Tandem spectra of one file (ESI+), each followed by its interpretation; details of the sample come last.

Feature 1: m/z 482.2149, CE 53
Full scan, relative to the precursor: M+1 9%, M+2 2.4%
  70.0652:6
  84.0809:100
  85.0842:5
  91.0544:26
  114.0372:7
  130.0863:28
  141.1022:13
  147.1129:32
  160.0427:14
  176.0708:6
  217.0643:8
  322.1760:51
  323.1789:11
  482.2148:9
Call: By mass alone: 147.1129 C6H15N2O2+, 141.1022 C7H13N2O+, 130.0863 C6H12NO2+, 91.0544 C7H7+, 84.0809 C5H10N+, 70.0652 C4H8N+. Observed at 474 s.

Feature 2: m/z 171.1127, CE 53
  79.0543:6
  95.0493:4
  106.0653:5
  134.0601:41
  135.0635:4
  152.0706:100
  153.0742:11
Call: Ion C8H15N2O2+, likely [M+H]+ of C8H14N2O2; structure open. Much of the strong signal is not assigned to this ion. The spectrum may be mixed. Observed at 476 s.

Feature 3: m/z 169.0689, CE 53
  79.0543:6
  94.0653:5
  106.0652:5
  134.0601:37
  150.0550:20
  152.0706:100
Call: By mass alone: 94.0653 C6H8N+, 79.0543 C6H7+. Observed at 476 s.

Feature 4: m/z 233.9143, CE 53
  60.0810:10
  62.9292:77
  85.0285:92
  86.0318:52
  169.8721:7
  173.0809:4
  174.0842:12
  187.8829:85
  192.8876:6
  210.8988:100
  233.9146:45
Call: Reads as inorganic or metal-containing ion. The spectrum may be mixed. Observed at 476 s.

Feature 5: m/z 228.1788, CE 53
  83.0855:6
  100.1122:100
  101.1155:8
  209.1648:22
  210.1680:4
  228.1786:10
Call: [M+H]+ of C12H22N2O2; best candidate, uncertain: 1,8-diazacyclotetradecane-2,7-dione, O=C1CCCCC(=O)NCCCCCCN1. What was isolated is the M+1 isotope of that ion. The spectrum may be mixed. Observed at 477 s.

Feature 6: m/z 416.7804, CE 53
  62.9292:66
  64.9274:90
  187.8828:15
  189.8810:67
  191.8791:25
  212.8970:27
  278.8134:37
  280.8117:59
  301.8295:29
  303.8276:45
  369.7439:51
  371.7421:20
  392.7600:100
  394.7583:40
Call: Reads as inorganic or metal-containing ion. Observed at 478 s.

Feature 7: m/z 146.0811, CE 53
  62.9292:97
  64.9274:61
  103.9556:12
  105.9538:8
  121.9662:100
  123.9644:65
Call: Tentative composition C6H12NO3+. The call may need more than this one scan. Much of the strong signal is not assigned to this ion. The spectrum may be mixed. Observed at 479 s.

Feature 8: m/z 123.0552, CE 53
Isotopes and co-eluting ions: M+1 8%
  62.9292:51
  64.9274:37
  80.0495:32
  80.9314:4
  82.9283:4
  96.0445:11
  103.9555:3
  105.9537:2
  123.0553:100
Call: The ion is C6H7N2O+. Observed at 480 s.

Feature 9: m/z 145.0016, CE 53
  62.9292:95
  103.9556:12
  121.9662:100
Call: Reads as inorganic or metal-containing ion. The spectrum may be mixed. Observed at 480 s.

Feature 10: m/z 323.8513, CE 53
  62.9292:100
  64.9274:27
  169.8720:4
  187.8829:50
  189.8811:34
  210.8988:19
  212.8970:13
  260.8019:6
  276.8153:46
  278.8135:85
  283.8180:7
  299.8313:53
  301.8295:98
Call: Reads as inorganic or metal-containing ion. Observed at 481 s.

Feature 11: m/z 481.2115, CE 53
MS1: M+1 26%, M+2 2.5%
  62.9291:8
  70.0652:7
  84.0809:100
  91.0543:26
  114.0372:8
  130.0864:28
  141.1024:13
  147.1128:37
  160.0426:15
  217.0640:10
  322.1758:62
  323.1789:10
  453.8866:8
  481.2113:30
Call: [M+H]+ of C22H32N4O6S; a weak lead is penicilloyl polylysine, CC1(C)SC(C(NC(=O)Cc2ccccc2)C(=O)NCCCCC(N)C(=O)O)NC1C(=O)O or something close to it. Likely class: Carboxylic acids and derivatives. Observed at 482 s.
Annotated peaks: 70.0652 = C4H8N+; 84.0809 = C5H10N+; 91.0543 = C7H7+; 114.0372 = C5H8NS+; 130.0864 = C6H12NO2+; 141.1024 = C7H13N2O+; 147.1128 = C6H15N2O2+; 160.0426 = C6H10NO2S+; 217.0640 = C8H13N2O3S+; 322.1758 = C16H24N3O4+; 481.2113 = precursor
Chance of each structure for C22H32N4O6S [M+H]+: 0.31 penicilloyl polylysine, CC1(C)SC(C(NC(=O)Cc2ccccc2)C(=O)NCCCCC(N)C(=O)O)NC1C(=O)O; 0.69 other

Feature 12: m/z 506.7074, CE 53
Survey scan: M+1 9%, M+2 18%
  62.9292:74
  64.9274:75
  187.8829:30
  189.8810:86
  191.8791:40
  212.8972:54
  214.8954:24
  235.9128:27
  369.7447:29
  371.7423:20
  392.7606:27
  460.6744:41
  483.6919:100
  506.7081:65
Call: Reads as inorganic or metal-containing ion. Observed at 482 s.

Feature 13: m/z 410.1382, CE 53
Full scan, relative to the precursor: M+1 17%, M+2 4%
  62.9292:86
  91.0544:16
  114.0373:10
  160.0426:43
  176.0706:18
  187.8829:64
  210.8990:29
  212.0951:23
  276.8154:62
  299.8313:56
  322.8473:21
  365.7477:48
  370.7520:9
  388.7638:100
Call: By mass alone: 91.0544 C7H7+. Observed at 482 s.

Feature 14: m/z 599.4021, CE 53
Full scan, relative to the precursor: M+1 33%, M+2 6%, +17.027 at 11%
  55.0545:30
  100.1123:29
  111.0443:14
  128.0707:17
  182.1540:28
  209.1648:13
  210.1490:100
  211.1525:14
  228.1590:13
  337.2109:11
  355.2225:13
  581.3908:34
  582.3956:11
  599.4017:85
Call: Candidate ion formulas, none certain: C30H55N4O8+, score 0.12. Neutral losses: H2O to 581.3908. By mass alone: 128.0707 C6H10NO2+, 111.0443 C6H7O2+, 100.1123 C6H14N+, 55.0545 C4H7+. Observed at 482 s.

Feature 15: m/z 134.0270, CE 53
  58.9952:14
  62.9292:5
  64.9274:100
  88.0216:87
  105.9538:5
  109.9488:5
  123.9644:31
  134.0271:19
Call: The ion is C4H8NO2S+. Much of the strong signal is not assigned to this ion. Observed at 483 s.

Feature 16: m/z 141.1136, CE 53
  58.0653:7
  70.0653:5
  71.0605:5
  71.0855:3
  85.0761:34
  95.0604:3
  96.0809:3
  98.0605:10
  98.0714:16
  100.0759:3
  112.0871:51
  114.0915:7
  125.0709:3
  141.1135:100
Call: Likely Methenamine, C1N2CN3CN1CN(C2)C3 or a close isomer (C6H12N4, [M+H]+). Likely class: Diazinanes. Observed at 484 s.
Annotated peaks: 58.0653 = C3H8N+; 70.0653 = C4H8N+; 71.0605 = C3H7N2+; 85.0761 = C4H9N2+; 95.0604 = C5H7N2+; 98.0714 = C4H8N3+; 112.0871 = C5H10N3+; 141.1135 = precursor
Chance of each structure for C6H12N4 [M+H]+: 0.43 Methenamine, C1N2CN3CN1CN(C2)C3; 0.57 other

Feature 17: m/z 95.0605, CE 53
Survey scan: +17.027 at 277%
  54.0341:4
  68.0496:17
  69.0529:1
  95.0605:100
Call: Ion C5H7N2+, likely [M+H]+ of C5H6N2; structure open. Observed at 484 s.
Annotated peaks: 54.0341 = C3H4N+; 68.0496 = C4H6N+; 95.0605 = precursor
Chance of each structure for C5H6N2 [M+H]+: 0.31 2-methylpyrazine, Cc1cnccn1; 0.04 1-Vinylimidazole, C=Cn1ccnc1; 0.03 3-Pyridinamine, Nc1cccnc1; 0.62 other

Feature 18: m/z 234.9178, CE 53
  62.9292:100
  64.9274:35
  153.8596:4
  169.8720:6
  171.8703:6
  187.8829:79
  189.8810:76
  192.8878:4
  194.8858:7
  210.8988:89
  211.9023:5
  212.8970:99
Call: Reads as inorganic or metal-containing ion. Observed at 484 s.

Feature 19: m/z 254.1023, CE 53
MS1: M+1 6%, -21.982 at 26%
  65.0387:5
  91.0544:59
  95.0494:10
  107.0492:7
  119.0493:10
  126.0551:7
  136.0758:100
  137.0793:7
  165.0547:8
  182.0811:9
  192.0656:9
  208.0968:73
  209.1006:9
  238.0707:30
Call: [M+H]+ of C12H15NO5, probably N-Lactoyl-tyrosine (N-Lac-Tyr), CC(O)C(=O)NC(Cc1ccc(O)cc1)C(=O)O. Likely class: Carboxylic acids and derivatives. Observed at 485 s.
Annotated peaks: 65.0387 = C5H5+; 91.0544 = C7H7+ benzyl/tropylium; 95.0494 = C6H7O+ from *c1ccc(O)cc1; 107.0492 = C7H7O+ hydroxybenzyl; 119.0493 = C8H7O+; 126.0551 = C6H8NO2+; 136.0758 = C8H10NO+ tyrosine immonium; 165.0547 = C9H9O3+ from *C(Cc1ccc(O)cc1)C(=O)O; 182.0811 = C9H12NO3+ from *NC(Cc1ccc(O)cc1)C(=O)O; 192.0656 = C10H10NO3+; 208.0968 = C11H14NO3+; 238.0707 = C11H12NO5+
Chance of each structure for C12H15NO5 [M+H]+: 0.83 N-Lactoyl-tyrosine (N-Lac-Tyr), CC(O)C(=O)NC(Cc1ccc(O)cc1)C(=O)O; 0.17 other

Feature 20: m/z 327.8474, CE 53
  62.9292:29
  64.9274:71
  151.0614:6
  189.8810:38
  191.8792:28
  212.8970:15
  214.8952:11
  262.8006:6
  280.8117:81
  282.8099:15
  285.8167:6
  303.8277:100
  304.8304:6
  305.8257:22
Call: Reads as inorganic or metal-containing ion. Observed at 485 s.

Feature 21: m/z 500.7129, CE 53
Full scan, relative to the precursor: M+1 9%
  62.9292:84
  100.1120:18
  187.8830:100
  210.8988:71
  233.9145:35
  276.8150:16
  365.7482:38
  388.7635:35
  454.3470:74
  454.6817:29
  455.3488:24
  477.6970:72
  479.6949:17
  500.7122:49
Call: Reads as inorganic or metal-containing ion. Observed at 486 s.

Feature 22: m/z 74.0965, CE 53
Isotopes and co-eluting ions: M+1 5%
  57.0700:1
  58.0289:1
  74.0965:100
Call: The ion is C4H12N+. Observed at 488 s.

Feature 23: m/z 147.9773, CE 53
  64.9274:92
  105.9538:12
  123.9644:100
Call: Reads as inorganic or metal-containing ion. The spectrum may be mixed. Observed at 488 s.

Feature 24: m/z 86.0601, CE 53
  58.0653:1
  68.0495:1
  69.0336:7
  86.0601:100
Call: [M+H]+ of C4H7NO; best candidate, uncertain: 2-Pyrrolidinone, OC1=NCCC1. Observed at 488 s.
Annotated peaks: 58.0653 = C3H8N+; 68.0495 = C4H6N+; 69.0336 = C4H5O+; 86.0601 = precursor
Chance of each structure: 0.67 2-Pyrrolidinone, OC1=NCCC1 as [M+H]+; 0.05 gamma-Aminobutyric acid, NCCCC(=O)O as [M+H-H2O]+; 0.28 other

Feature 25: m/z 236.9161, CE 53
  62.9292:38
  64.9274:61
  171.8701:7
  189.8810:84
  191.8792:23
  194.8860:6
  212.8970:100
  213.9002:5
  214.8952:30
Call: Reads as inorganic or metal-containing ion. Observed at 488 s.

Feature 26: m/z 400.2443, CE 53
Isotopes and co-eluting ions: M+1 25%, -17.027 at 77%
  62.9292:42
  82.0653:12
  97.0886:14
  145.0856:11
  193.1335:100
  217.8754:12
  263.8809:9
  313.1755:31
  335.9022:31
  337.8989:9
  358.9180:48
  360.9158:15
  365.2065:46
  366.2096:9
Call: Tentative composition C19H34N3O6+. Observed at 489 s.
Annotated peaks: 82.0653 = C5H8N+; 145.0856 = C7H13O3+; 193.1335 = C11H17N2O+; 313.1755 = C15H25N2O5+; 365.2065 = C19H29N2O5+

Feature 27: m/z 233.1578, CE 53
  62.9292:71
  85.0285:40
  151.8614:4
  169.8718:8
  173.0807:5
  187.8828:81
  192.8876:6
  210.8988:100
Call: The ion is C11H22NO4+. What was isolated is the M+1 isotope of that ion. The spectrum may be mixed. Observed at 492 s.

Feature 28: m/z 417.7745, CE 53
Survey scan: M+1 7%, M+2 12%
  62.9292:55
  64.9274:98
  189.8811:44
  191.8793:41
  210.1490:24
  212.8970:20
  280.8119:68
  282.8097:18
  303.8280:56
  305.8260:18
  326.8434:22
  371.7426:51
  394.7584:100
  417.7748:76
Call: Reads as inorganic or metal-containing ion. Observed at 494 s.

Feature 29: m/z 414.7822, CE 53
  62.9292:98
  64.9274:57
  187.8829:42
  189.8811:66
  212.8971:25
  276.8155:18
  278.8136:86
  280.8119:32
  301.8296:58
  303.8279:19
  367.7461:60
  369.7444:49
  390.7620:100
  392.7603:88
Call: Reads as inorganic or metal-containing ion. Observed at 494 s.

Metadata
Acquired on: Thermo Q Exactive Orbitrap
Method: MS/MS positive mode
Run type: pooled QC
Sample: chromatography: HILIC; SeQuant ZIC-pHILIC (150 x 4.2 mm, 5 um); material: Cultured cells
Study: Chemoresistant Cancer Cell Lines are Characterized by Migratory, Amino Acid Metabolism, Protein Catabolism and IFN1 Signalling Perturbations
